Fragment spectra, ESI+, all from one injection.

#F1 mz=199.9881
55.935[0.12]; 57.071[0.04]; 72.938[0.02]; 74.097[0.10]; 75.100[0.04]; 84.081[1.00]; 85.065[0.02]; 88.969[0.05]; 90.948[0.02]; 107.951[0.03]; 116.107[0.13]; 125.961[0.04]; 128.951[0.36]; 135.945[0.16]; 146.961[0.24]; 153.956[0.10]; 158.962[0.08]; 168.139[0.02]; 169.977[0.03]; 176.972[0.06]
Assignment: Reads as inorganic or metal-containing ion. This scan alone may not settle the call. (p = 0.78). Elutes at 6.7 min.

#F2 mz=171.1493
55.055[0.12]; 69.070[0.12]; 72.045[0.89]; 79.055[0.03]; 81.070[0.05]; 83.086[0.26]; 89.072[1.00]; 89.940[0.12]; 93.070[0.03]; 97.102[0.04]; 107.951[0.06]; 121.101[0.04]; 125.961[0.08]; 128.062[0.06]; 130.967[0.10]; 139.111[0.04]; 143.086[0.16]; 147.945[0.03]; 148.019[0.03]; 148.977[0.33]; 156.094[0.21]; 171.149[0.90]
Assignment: [M+H]+ of C9H18N2O; best candidate, uncertain: 3-Cyclohexyl-1,1-dimethylurea, CN(C)C(=O)NC1CCCCC1. (p = 0.54). Elutes at 6.7 min.
Structure candidates for C9H18N2O [M+H]+, most likely first: 3-Cyclohexyl-1,1-dimethylurea, CN(C)C(=O)NC1CCCCC1 (0.54); none of these (0.46)

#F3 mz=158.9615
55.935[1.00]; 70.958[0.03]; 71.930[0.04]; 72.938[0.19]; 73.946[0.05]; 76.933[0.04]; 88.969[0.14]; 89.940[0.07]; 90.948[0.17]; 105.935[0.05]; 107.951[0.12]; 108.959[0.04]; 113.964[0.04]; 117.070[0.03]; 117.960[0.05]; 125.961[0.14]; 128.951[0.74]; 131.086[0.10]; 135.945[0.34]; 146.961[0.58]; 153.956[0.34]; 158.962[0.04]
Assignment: Reads as inorganic or metal-containing ion. (p = 0.80). Elutes at 6.7 min.

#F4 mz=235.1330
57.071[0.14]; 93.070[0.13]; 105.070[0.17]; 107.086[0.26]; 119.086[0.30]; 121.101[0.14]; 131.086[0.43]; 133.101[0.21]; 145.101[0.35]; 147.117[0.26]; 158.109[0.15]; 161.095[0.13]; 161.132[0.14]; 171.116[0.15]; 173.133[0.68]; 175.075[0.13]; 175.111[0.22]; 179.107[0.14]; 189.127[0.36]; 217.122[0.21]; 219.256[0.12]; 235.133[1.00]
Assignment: Likely formula C14H18O3 ([M+H]+, ion C14H19O3+). (p = 0.84). Elutes at 6.7 min.

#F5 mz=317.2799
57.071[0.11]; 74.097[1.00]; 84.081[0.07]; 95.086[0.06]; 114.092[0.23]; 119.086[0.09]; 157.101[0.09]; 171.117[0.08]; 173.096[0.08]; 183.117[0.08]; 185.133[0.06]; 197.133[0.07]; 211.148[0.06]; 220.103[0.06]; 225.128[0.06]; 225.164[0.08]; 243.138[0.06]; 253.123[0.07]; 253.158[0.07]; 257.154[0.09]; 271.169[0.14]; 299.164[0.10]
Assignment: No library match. Tentative formulas, best first: C17H37N2O3+ (39% of fragment height). Small ions: 114.092 C6H12NO+, 95.086 C7H11+, 84.081 C5H10N+, 74.097 C4H12N+. Elutes at 6.8 min.

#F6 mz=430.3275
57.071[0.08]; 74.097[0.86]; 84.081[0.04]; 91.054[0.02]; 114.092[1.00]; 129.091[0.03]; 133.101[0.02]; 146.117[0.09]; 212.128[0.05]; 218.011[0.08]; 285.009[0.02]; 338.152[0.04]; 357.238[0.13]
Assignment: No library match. Tentative formulas, best first: C22H44N3O5+ (56% of fragment height). Small ions: 114.092 C6H12NO+, 74.097 C4H12N+, 57.071 C4H9+. Elutes at 6.8 min.

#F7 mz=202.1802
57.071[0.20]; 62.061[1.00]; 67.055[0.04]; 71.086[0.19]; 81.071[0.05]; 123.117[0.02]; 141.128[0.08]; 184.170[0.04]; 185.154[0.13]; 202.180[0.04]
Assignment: Fragments: 71.086 C5H11+, 62.061 C2H8NO+, 57.071 C4H9+. [M+H]+ of C11H23NO2; best candidate, uncertain: N-(2-hydroxyethyl)nonanamide, CCCCCCCCC(=O)NCCO. (p = 0.68). Elutes at 6.8 min.
Structure candidates for C11H23NO2 [M+H]+, most likely first: N-(2-hydroxyethyl)nonanamide, CCCCCCCCC(=O)NCCO (0.68); none of these (0.32)

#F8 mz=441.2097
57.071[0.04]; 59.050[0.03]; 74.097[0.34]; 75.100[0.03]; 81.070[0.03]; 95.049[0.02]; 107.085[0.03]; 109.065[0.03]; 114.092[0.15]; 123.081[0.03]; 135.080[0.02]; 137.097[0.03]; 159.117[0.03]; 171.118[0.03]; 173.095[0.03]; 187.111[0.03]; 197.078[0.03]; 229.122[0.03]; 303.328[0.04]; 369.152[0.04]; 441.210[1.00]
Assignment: The ion is C20H34NaO9+. Another ion of the same compound would help confirm this. Elutes at 6.8 min.

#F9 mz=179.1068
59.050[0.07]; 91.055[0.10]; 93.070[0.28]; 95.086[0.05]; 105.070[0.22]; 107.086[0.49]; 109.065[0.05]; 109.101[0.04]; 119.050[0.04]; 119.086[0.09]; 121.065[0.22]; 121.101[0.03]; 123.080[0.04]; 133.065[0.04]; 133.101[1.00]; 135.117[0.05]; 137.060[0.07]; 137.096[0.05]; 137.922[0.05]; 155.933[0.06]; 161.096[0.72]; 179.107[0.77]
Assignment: Likely formula C11H14O2 ([M+H]+, ion C11H15O2+). (p = 0.77). Elutes at 6.8 min.
Structure candidates, most likely first: Loliolide, CC1(C)CC(O)CC2(C)OC(=O)C=C12 as [M+H-H2O]+ (0.19); 4a,7-dimethyl-6,8a-dihydro-5H-chromen-2-one, CC1=CC2OC(=O)C=CC2(C)CC1 as [M+H]+ (0.04); none of these (0.77)

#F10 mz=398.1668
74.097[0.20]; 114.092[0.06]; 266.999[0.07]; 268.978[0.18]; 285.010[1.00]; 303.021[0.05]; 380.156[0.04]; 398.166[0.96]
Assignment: Reads as siloxane background ion. (p = 0.95). Elutes at 6.9 min.

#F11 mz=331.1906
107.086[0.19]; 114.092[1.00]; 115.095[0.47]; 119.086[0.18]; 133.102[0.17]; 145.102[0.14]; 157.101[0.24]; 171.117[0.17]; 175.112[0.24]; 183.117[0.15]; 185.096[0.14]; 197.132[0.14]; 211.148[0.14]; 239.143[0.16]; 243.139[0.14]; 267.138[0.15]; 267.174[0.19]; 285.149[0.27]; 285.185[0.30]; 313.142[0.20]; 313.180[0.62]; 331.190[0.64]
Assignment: Fragments: 313.180 C20H25O3+, 285.185 C19H25O2+. The ion is C20H27O4+. (p = 0.99). Elutes at 6.9 min.

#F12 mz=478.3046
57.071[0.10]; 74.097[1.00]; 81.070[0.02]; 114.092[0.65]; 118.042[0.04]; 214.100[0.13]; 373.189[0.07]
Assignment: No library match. No formula scored well. Small ions: 114.092 C6H12NO+, 74.097 C4H12N+. Elutes at 6.9 min.

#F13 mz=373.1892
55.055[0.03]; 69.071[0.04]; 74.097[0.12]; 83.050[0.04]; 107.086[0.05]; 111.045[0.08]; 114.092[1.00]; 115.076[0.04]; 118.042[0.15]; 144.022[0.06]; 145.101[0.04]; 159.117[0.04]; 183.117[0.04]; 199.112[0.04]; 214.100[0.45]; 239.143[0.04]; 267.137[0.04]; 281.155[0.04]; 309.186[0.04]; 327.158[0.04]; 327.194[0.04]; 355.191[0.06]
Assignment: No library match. No formula scored well. Small ions: 114.092 C6H12NO+, 111.045 C6H7O2+, 107.086 C8H11+, 74.097 C4H12N+. Elutes at 6.9 min.

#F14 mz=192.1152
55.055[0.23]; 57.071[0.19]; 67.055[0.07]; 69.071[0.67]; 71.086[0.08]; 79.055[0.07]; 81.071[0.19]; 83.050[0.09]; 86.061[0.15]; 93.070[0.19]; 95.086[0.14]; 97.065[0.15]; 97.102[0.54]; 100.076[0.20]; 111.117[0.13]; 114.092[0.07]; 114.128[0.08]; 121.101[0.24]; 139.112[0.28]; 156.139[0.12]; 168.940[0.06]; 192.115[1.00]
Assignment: Best ion formula, uncertain: C9H19ClNO+. The call may need more than this one scan. (p = 0.76). Elutes at 6.9 min.
Structure candidates for C9H18ClNO [M+H]+, most likely first: N-(4-chlorobutyl)pentanamide, CCCCC(=O)NCCCCCl (0.31); N-(4-chlorobutyl)-3-methylbutanamide, CC(C)CC(=O)NCCCCCl (0.13); none of these (0.56)

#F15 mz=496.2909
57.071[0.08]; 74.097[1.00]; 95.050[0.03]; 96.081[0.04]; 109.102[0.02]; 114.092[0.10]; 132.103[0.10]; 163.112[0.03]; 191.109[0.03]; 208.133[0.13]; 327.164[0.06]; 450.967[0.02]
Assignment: Best ion formula, uncertain: C26H42NO8+. Another ion of the same compound would help confirm this. (p = 0.75). Elutes at 6.9 min.

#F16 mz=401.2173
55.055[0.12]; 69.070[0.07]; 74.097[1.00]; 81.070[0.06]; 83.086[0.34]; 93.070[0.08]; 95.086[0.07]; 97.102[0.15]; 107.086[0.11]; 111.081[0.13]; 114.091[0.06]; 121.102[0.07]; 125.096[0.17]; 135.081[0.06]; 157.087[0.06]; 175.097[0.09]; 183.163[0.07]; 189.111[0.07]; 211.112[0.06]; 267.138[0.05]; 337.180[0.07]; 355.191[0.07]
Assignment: The ion is C20H33O8+. This scan alone may not settle the call. (p = 0.94). Elutes at 6.9 min.

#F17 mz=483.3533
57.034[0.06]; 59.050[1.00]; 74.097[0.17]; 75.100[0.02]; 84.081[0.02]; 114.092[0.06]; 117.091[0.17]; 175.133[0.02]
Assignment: Fragments: 117.091 C6H13O2+, 59.050 C3H7O+, 57.034 C3H5O+. Likely PPG (8), CC(O)COC(C)COC(C)COC(C)COC(C)COC(C)COC(C)COC(C)CO or a close isomer (C24H50O9, [M+H]+). (p = 0.78). Elutes at 6.9 min.
Structure candidates for C24H50O9 [M+H]+, most likely first: PPG (8), CC(O)COC(C)COC(C)COC(C)COC(C)COC(C)COC(C)COC(C)CO (0.42); CC(O)COC(C)COC(C)COC(C)COCC(C)OCC(C)OCC(C)OCC(C)O (0.06); none of these (0.52)

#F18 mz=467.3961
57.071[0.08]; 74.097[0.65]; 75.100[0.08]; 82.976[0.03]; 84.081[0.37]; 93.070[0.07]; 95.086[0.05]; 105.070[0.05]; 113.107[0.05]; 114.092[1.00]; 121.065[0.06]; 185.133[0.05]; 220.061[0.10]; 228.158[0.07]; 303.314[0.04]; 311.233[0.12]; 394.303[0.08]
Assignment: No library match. Tentative formulas, best first: C26H51N4O3+ (65% of fragment height). Top candidate: [M+H]+ of C26H50N4O3. Assuming C26H51N4O3+: fragments: 114.092 C6H12NO+, 84.081 C5H10N+, 74.097 C4H12N+, 57.071 C4H9+. Elutes at 6.9 min.

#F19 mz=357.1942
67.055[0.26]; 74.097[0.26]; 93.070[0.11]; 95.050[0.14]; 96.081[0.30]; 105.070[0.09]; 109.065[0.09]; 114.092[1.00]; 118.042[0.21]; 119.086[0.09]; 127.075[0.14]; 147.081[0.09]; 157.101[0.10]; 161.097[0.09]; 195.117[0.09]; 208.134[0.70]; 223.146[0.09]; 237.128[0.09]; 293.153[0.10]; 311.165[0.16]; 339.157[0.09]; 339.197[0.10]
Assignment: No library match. Tentative formulas, best first: C17H30N2O4P+ (84% of fragment height). Small ions: 157.101 C12H13+, 127.075 C7H11O2+, 114.092 C6H12NO+, 96.081 C6H10N+, 95.050 C6H7O+, 93.070 C7H9+, 74.097 C4H12N+, 67.055 C5H7+. Elutes at 6.9 min.

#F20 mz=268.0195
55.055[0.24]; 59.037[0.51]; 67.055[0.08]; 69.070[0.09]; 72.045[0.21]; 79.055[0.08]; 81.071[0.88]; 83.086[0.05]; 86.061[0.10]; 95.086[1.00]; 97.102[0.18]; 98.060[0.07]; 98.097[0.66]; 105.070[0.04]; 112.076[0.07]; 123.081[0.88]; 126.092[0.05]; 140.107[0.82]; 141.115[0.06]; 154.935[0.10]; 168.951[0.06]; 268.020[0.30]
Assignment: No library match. Tentative formulas, best first: C12H11ClNO2S+ (55% of fragment height). Small ions: 67.055 C5H7+. Elutes at 7.0 min.

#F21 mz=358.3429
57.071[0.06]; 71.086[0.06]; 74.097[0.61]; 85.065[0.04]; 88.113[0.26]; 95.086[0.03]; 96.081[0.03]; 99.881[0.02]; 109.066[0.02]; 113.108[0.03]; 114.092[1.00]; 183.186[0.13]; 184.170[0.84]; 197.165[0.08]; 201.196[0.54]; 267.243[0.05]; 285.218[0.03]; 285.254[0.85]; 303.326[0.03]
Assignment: Best ion formula, uncertain: C20H44N3O2+. Another ion of the same compound would help confirm this. (p = 0.63). Elutes at 7.0 min.

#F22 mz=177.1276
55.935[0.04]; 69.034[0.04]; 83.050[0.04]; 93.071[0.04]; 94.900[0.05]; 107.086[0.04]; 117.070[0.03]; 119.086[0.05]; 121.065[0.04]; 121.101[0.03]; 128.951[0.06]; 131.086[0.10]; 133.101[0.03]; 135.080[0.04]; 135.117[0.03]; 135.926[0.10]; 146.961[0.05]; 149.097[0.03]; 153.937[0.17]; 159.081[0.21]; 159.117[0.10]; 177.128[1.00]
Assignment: The ion is C12H17O+. Elutes at 7.1 min.

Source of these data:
Source given for the study: environmental samples
MS platform: Q Exactive HF
Preparation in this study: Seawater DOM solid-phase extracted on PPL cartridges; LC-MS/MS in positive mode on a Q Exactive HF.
Sample metadata: method: LC-MS/MS positive mode, Q Exactive HF; extract: PPL solid-phase extraction; material: seawater dissolved organic matter; setting: incubation experiment E1
Title: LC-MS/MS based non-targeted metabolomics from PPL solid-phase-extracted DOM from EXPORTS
